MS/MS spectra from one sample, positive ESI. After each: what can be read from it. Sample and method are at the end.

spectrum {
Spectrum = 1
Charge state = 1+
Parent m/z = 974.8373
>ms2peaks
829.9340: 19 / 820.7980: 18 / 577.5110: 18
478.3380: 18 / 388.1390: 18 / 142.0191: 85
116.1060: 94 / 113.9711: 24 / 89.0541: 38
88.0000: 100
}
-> Tentative composition C60H112NO8+. Much of the strong signal is not assigned to this ion. Retention 43.5 min.

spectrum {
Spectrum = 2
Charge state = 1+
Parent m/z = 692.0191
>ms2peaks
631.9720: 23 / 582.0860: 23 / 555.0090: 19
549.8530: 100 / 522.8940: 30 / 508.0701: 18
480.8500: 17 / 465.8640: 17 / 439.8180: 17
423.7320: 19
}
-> Reads as inorganic or metal-containing ion. Estimated probability 0.65. Retention 43.5 min.

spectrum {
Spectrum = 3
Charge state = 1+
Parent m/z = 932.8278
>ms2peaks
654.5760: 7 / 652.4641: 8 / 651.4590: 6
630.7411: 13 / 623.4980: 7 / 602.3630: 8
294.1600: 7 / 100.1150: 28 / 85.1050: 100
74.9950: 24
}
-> Tentative composition C58H110NO7+. Another ion of the same compound would help confirm this. Much of the strong signal is not assigned to this ion. Retention 43.5 min.

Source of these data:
Organism or sample type: Homo sapiens
Mass spectrometer: Orbitrap Eclipse
Study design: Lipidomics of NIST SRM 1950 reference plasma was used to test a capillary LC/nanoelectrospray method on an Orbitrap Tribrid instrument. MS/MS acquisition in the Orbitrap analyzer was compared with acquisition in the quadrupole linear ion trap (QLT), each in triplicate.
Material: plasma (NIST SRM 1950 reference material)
Method: MS/MS in quadrupole linear ion trap
Study: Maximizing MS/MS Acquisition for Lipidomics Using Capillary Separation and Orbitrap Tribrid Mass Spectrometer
Tags: lipidomics, nanoLC, tribrid instrument
